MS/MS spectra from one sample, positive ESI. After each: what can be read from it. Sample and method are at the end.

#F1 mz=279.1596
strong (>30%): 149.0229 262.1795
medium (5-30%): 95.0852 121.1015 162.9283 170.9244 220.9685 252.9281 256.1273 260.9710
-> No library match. No confident formula. Fragments with one fitting formula: 121.1015 C9H13+, 95.0852 C7H11+. Retention time: 0.0 min.

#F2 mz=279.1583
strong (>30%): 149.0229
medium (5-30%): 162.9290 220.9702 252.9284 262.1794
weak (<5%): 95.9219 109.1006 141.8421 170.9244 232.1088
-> Ion C16H23O4+, likely [M+H]+ of C16H22O4; structure open. This scan alone may not settle the call. Retention time: 0.7 min.
Structure candidates for C16H22O4 [M+H]+, most likely first: Dibutyl phthalate, CCCCOC(=O)c1ccccc1C(=O)OCCCC, p=0.30 | Diisobutyl phthalate, CC(C)COC(=O)c1ccccc1C(=O)OCC(C)C, p=0.10 | MEHP, CCCCC(CC)COC(=O)c1ccccc1C(=O)O, p=0.07 | Octyl hydrogen phthalate, CCCCCCCCOC(=O)c1ccccc1C(=O)O, p=0.05 | none of these, p=0.48
Peak formulas, by exact mass: m/z 109.1006 C8H13+ | m/z 149.0229 C8H5O3+

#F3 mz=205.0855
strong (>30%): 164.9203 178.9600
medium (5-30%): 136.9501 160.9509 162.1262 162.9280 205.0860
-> Reads as inorganic or metal-containing ion. Retention time: 0.7 min.

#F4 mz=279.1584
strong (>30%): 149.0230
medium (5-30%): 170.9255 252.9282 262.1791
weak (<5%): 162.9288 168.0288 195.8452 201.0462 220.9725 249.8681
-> Ion C16H23O4+, likely [M+H]+ of C16H22O4; structure open. This scan alone may not settle the call. Retention time: 1.1 min.
Structure candidates for C16H22O4 [M+H]+, most likely first: Dibutyl phthalate, CCCCOC(=O)c1ccccc1C(=O)OCCCC, p=0.30 | Diisobutyl phthalate, CC(C)COC(=O)c1ccccc1C(=O)OCC(C)C, p=0.10 | MEHP, CCCCC(CC)COC(=O)c1ccccc1C(=O)O, p=0.07 | Octyl hydrogen phthalate, CCCCCCCCOC(=O)c1ccccc1C(=O)O, p=0.05 | none of these, p=0.48
Peak formulas, by exact mass: m/z 149.0230 C8H5O3+

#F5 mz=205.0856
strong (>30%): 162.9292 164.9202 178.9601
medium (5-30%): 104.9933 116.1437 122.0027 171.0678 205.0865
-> Reads as inorganic or metal-containing ion. Retention time: 1.2 min.

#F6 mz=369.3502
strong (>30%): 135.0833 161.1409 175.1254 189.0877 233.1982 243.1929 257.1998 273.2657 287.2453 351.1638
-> Composition C27H45+; not identified further. This scan alone may not settle the call. Some main peaks are unassigned, so the spectrum may be mixed. Retention time: 1.6 min.

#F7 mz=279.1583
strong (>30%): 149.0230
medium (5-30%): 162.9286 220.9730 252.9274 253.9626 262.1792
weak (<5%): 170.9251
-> Ion C16H23O4+, likely [M+H]+ of C16H22O4; structure open. Likely class: Benzene and substituted derivatives. This scan alone may not settle the call. Retention time: 1.8 min.
Structure candidates for C16H22O4 [M+H]+, most likely first: Dibutyl phthalate, CCCCOC(=O)c1ccccc1C(=O)OCCCC, p=0.30 | Diisobutyl phthalate, CC(C)COC(=O)c1ccccc1C(=O)OCC(C)C, p=0.10 | MEHP, CCCCC(CC)COC(=O)c1ccccc1C(=O)O, p=0.07 | Octyl hydrogen phthalate, CCCCCCCCOC(=O)c1ccccc1C(=O)O, p=0.05 | none of these, p=0.48
Peak formulas, by exact mass: m/z 149.0230 C8H5O3+

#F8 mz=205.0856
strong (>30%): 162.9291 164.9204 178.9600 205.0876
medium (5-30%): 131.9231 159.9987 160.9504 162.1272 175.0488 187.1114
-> Reads as inorganic or metal-containing ion. Retention time: 2.1 min.

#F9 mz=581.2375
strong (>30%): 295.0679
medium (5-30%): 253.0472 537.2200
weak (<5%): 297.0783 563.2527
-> Ion formula probably C33H33N4O6+. This scan alone may not settle the call. Retention time: 2.4 min.
Peak formulas, by exact mass: m/z 253.0472 C13H7N3O3+• | m/z 295.0679 C11H11N4O6+

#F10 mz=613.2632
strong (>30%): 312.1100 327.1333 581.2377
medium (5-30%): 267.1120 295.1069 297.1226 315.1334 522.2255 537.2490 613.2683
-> Ion C34H37N4O7+, likely [M+H]+ of C34H36N4O7; structure open. Likely class: Tetrapyrroles and derivatives. Retention time: 2.4 min.
Peak formulas, by exact mass: m/z 267.1120 C16H15N2O2+ | m/z 295.1069 C17H15N2O3+ | m/z 297.1226 C17H17N2O3+ | m/z 312.1100 C17H16N2O4+• | m/z 315.1334 C17H19N2O4+ | m/z 327.1333 C18H19N2O4+ | m/z 522.2255 C33H32NO5+ (loss of CH5N3O2) | m/z 537.2490 C32H33N4O4+ (loss of C2H4O3) | m/z 581.2377 C33H33N4O6+ (loss of CH4O) | m/z 613.2683 C34H37N4O7+ (precursor)

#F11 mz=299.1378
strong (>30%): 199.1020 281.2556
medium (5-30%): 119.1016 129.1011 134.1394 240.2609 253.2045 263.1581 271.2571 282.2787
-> Ion formula probably C17H19N2O3+. This scan alone may not settle the call. Some main peaks are unassigned, so the spectrum may be mixed. Retention time: 2.5 min.

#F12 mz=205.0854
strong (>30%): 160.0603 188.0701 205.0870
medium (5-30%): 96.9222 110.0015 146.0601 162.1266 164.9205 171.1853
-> Ion formula probably C12H13O3+. This scan alone may not settle the call. Retention time: 2.5 min.

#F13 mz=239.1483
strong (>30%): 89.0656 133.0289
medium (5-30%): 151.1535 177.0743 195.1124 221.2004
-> Ion formula probably C10H23O6+. This scan alone may not settle the call. Some main peaks are unassigned, so the spectrum may be mixed. Retention time: 2.5 min.

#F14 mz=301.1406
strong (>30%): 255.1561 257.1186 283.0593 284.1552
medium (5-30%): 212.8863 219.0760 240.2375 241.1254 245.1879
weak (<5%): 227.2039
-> Ion formula probably C16H22NaO4+. This scan alone may not settle the call. Some main peaks are unassigned, so the spectrum may be mixed. Retention time: 2.6 min.

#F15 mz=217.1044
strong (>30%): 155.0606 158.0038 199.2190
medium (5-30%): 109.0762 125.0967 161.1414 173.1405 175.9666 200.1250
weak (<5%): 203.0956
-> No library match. No confident formula. Fragments with one fitting formula: 109.0762 C6H9N2+. Retention time: 2.7 min.

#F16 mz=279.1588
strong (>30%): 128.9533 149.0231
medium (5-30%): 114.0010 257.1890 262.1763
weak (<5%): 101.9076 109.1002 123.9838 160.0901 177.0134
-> Ion formula probably C16H23O4+. This scan alone may not settle the call. Retention time: 2.7 min.

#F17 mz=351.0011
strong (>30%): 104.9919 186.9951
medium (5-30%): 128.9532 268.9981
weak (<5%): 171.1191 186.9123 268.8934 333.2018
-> Reads as salt cluster ion (C8H12O8Na5+). Retention time: 2.7 min.

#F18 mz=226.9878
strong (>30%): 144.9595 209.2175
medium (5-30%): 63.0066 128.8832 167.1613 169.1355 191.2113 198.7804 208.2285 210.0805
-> Reads as inorganic or metal-containing ion. This scan alone may not settle the call. Retention time: 2.7 min.

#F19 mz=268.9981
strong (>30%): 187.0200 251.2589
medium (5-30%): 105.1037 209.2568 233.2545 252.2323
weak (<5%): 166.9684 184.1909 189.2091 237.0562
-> Ion formula probably C10H7Cl2N4O+. This scan alone may not settle the call. Some main peaks are unassigned, so the spectrum may be mixed. Retention time: 2.8 min.

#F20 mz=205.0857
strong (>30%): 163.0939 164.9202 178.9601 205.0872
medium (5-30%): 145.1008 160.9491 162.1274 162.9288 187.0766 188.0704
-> Reads as inorganic or metal-containing ion. Retention time: 2.9 min.

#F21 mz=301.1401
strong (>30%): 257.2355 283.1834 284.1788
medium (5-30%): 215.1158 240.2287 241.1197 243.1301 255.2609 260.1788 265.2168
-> Composition C16H22NaO4+; not identified further. Another ion of the same compound would help confirm this. Some main peaks are unassigned, so the spectrum may be mixed. Retention time: 3.0 min.

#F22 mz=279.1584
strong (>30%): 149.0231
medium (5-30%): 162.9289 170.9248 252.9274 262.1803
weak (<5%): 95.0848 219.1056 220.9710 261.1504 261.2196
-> Ion C16H23O4+, likely [M+H]+ of C16H22O4; structure open. Likely class: Benzene and substituted derivatives. This scan alone may not settle the call. Retention time: 3.1 min.
Structure candidates for C16H22O4 [M+H]+, most likely first: Dibutyl phthalate, CCCCOC(=O)c1ccccc1C(=O)OCCCC, p=0.30 | Diisobutyl phthalate, CC(C)COC(=O)c1ccccc1C(=O)OCC(C)C, p=0.10 | MEHP, CCCCC(CC)COC(=O)c1ccccc1C(=O)O, p=0.07 | Octyl hydrogen phthalate, CCCCCCCCOC(=O)c1ccccc1C(=O)O, p=0.05 | none of these, p=0.48
Peak formulas, by exact mass: m/z 95.0848 C7H11+ | m/z 149.0231 C8H5O3+

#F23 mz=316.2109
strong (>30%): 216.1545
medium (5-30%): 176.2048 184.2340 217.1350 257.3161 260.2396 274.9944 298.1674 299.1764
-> Composition C16H30NO5+; not identified further. This scan alone may not settle the call. Some main peaks are unassigned, so the spectrum may be mixed. Retention time: 3.1 min.

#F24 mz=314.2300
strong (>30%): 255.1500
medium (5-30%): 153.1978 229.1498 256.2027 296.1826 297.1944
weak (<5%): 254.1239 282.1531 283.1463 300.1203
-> Ion formula probably C17H32NO4+. This scan alone may not settle the call. Some main peaks are unassigned, so the spectrum may be mixed. Retention time: 3.2 min.

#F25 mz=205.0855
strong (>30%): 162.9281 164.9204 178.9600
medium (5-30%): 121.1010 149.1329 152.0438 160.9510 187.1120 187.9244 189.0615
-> Reads as inorganic or metal-containing ion. Retention time: 3.4 min.

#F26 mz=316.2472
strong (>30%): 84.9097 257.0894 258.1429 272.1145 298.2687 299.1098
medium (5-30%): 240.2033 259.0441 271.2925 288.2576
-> Ion formula probably C17H34NO4+. This scan alone may not settle the call. Some main peaks are unassigned, so the spectrum may be mixed. Retention time: 3.5 min.

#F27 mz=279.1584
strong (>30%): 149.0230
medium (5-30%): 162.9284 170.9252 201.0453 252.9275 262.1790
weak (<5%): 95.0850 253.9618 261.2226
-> Ion C16H23O4+, likely [M+H]+ of C16H22O4; structure open. This scan alone may not settle the call. Retention time: 3.5 min.
Structure candidates for C16H22O4 [M+H]+, most likely first: Dibutyl phthalate, CCCCOC(=O)c1ccccc1C(=O)OCCCC, p=0.30 | Diisobutyl phthalate, CC(C)COC(=O)c1ccccc1C(=O)OCC(C)C, p=0.10 | MEHP, CCCCC(CC)COC(=O)c1ccccc1C(=O)O, p=0.07 | Octyl hydrogen phthalate, CCCCCCCCOC(=O)c1ccccc1C(=O)O, p=0.05 | none of these, p=0.48
Peak formulas, by exact mass: m/z 149.0230 C8H5O3+

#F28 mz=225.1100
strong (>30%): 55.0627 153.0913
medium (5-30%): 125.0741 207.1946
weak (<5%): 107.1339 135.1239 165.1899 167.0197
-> Ion C12H17O4+, likely [M+H]+ of C12H16O4; structure open. This scan alone may not settle the call. Retention time: 3.6 min.
Peak formulas, by exact mass: m/z 153.0913 C9H13O2+ (loss of C3H4O2)

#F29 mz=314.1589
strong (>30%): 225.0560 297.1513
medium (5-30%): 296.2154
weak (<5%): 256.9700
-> Ion formula probably C15H24NO6+. This scan alone may not settle the call. Some main peaks are unassigned, so the spectrum may be mixed. Retention time: 3.7 min.

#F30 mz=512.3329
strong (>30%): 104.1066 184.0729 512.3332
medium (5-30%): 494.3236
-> A weak lead: LPC 16:0;O, C24H50NO8P, [M+H]+. Retention time: 3.7 min.
Peak formulas, by exact mass: m/z 104.1066 C5H14NO+ | m/z 184.0729 C5H15NO4P+ | m/z 494.3236 C24H49NO7P+ (loss of H2O) | m/z 512.3332 C24H51NO8P+ (precursor)

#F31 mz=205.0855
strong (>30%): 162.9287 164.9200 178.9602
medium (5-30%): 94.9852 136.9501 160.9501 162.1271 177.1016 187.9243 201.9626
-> Reads as inorganic or metal-containing ion. Retention time: 3.8 min.

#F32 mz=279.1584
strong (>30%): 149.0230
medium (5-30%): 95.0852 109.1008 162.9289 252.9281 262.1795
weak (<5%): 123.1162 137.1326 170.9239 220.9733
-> Ion C16H23O4+, likely [M+H]+ of C16H22O4; structure open. Likely class: Benzene and substituted derivatives. This scan alone may not settle the call. Retention time: 4.0 min.
Structure candidates for C16H22O4 [M+H]+, most likely first: Dibutyl phthalate, CCCCOC(=O)c1ccccc1C(=O)OCCCC, p=0.12 | Diisobutyl phthalate, CC(C)COC(=O)c1ccccc1C(=O)OCC(C)C, p=0.03 | Octyl hydrogen phthalate, CCCCCCCCOC(=O)c1ccccc1C(=O)O, p=0.03 | none of these, p=0.82
Peak formulas, by exact mass: m/z 95.0852 C7H11+ | m/z 109.1008 C8H13+ | m/z 123.1162 C9H15+ | m/z 149.0230 C8H5O3+

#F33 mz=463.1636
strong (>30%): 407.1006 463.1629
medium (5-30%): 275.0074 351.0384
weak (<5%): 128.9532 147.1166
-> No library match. Tentative formulas, best first: C29H23N2O4+ 0.43. Retention time: 4.5 min.

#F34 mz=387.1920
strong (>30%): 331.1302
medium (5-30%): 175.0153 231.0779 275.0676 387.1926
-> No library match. Tentative formulas, best first: C19H32O6P+ 0.21. Mass differences fit C4H8 to 331.1302. Retention time: 4.5 min.

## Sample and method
Sample origin: Homo sapiens
Acquired on: LTQ Velos ETD
Sample: material: blood plasma; clinical group: undiagnosed disease network participant (proband or relative); method: LC-MS/MS lipidomics positive mode
Project: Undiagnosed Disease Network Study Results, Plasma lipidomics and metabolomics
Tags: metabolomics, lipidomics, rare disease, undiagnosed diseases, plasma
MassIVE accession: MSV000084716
